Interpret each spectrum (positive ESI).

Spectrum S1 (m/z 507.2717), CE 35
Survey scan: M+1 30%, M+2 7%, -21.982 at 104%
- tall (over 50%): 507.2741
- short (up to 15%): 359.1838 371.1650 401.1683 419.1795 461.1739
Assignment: Ion formula C29H40NaO6+; adduct and structure open. This ion alone may not settle the call. RT 10.8 min.

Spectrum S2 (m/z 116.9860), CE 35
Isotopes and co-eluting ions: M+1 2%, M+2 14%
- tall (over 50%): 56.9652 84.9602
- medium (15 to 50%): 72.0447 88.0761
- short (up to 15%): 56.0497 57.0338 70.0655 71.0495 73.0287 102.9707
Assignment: Likely inorganic or metal-containing ion. This scan alone may not settle the call. RT 10.9 min.

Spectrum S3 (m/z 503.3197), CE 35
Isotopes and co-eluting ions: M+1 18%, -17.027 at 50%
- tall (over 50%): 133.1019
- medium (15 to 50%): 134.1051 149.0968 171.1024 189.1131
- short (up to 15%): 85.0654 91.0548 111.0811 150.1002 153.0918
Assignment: [M+NH4]+ of C29H40O6, probably CCCc1ccc(C2OC(C(O)CO)C3OC(c4ccc(CCC)cc4)OC(CCC)C3O2)cc1. What was isolated is the M+1 isotope of that ion. RT 10.9 min.

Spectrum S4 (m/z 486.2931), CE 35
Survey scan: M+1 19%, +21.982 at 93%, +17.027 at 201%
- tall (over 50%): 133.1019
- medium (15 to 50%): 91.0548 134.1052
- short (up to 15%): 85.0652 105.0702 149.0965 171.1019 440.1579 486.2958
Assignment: Tentatively the lipid LPG 16:0 (C22H45O9P, [M+H]+). What was isolated is the M+1 isotope of that ion. RT 10.9 min.

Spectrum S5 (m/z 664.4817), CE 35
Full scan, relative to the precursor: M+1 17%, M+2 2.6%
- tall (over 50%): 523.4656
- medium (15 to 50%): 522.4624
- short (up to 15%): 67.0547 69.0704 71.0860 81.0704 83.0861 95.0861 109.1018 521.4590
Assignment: Losses from the precursor: C2H8NO4P to 523.4656. Fragments with one fitting formula: 109.1018 C8H13+, 95.0861 C7H11+, 83.0861 C6H11+, 81.0704 C6H9+, 71.0860 C5H11+, 69.0704 C5H9+, 67.0547 C5H7+. RT 10.9 min.

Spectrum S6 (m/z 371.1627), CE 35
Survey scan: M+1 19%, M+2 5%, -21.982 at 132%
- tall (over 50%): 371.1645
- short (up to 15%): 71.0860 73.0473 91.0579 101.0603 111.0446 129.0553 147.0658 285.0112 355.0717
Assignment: Probably not a sample metabolite as such: magnesium adduct ion, MgC10H27N4O9+. RT 10.9 min.

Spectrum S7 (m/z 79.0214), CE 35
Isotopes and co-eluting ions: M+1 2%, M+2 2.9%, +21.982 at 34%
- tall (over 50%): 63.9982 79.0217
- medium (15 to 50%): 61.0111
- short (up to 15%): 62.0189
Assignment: Best structure, with high confidence: Dimethyl sulfoxide, C[S+](C)[O-] (C2H6OS, [M+H]+). RT 10.9 min.
Possible structures for C2H6OS [M+H]+ (probability): Dimethyl sulfoxide, C[S+](C)[O-]: 0.90; none of these: 0.10
Peak formulas, by exact mass: 79.0217: C2H7OS+ precursor; 61.0111: C2H5S+ (loss of H2O)

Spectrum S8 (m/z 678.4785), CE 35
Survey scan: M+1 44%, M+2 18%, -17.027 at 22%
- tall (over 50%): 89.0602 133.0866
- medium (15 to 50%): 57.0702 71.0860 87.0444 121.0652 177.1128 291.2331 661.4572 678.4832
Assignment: Tentatively CC(C)CCCCCCc1ccc(OCCOCCOCCOCCOCCOCCOCCOCCOCCOCCO)cc1 or a related isomer (C35H64O11, [M+NH4]+). RT 10.9 min.
Possible structures for C35H64O11 [M+NH4]+ (probability): CCCCCCCCCc1ccc(OCCOCCOCCOCCOCCOCCOCCOCCOCCOCCO)cc1: 0.29; CCCCCCC(C)(C)c1ccc(OCCOCCOCCOCCOCCOCCOCCOCCOCCOCCO)cc1: 0.14; CC(C)C(C)CC(C)(C)c1ccc(OCCOCCOCCOCCOCCOCCOCCOCCOCCOCCO)cc1: 0.06; CC(C)CCCCCCc1ccc(OCCOCCOCCOCCOCCOCCOCCOCCOCCOCCO)cc1: 0.03; none of these: 0.48
Peak formulas, by exact mass: 678.4832: C35H68NO11+ precursor; 661.4572: C35H65O11+ (loss of NH3); 291.2331: C19H31O2+; 177.1128: C8H17O4+; 133.0866: C6H13O3+; 121.0652: C8H9O+; 89.0602: C4H9O2+; 87.0444: C4H7O2+; 71.0860: C5H11+; 57.0702: C4H9+

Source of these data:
Organism or sample type: Vibrio cholerae
Mass spectrometer: Thermo Fusion Orbitrap
This injection: genotype: wild type; strain: N16961 background; method: rp pos; material: bacterial cells; sample source: Bacterial origin
Title: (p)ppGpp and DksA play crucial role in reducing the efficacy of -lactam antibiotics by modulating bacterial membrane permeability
